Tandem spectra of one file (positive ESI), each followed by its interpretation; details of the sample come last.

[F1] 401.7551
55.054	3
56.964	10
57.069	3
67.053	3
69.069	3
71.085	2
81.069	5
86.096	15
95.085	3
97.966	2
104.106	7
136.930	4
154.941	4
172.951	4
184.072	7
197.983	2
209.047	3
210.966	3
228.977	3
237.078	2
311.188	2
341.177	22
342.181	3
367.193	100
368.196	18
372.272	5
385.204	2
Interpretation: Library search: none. Formula: undetermined. By mass alone: 104.106 C5H14NO+, 86.096 C5H12N+. It comes off at 17.4 min.

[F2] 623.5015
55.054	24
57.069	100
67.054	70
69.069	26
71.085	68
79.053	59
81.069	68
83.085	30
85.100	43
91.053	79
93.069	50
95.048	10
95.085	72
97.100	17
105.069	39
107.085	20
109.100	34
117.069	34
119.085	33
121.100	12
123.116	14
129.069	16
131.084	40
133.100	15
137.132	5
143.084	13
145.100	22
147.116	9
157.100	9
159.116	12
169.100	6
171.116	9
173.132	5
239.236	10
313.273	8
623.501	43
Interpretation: Best ion formula, uncertain: C41H67O4+. It comes off at 17.4 min.
Assigned peaks: 55.054 C4H7+; 57.069 C4H9+; 67.054 C5H7+; 69.069 C5H9+; 71.085 C5H11+; 79.053 C6H7+; 81.069 C6H9+; 83.085 C6H11+; 85.100 C6H13+; 91.053 C7H7+; 93.069 C7H9+; 95.048 C6H7O+; 95.085 C7H11+; 97.100 C7H13+; 105.069 C8H9+; 107.085 C8H11+; 109.100 C8H13+; 117.069 C9H9+; 119.085 C9H11+; 121.100 C9H13+; 123.116 C9H15+; 129.069 C10H9+; 131.084 C10H11+; 133.100 C10H13+; 137.132 C10H17+; 143.084 C11H11+; 145.100 C11H13+; 147.116 C11H15+; 157.100 C12H13+; 159.116 C12H15+; 169.100 C13H13+; 171.116 C13H15+; 173.132 C13H17+; 239.236 C16H31O+; 623.501 C41H67O4+ (precursor)

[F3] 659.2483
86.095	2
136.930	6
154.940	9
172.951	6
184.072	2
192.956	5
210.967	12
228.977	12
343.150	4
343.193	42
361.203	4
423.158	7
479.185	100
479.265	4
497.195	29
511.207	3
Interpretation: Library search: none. Formula: undetermined. Neutral losses: C6H10O5 to 497.195, C6H12O6 to 479.185. It comes off at 17.4 min.

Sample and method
Sample origin: Homo sapiens
MS platform: Orbitrap Fusion Lumos
Method: C18 HSS T3, positive mode
Extract: cold ethanol protein precipitation
Group: suite 3 material B
Material: plasma (NIST RM 8231 suite)
Dataset: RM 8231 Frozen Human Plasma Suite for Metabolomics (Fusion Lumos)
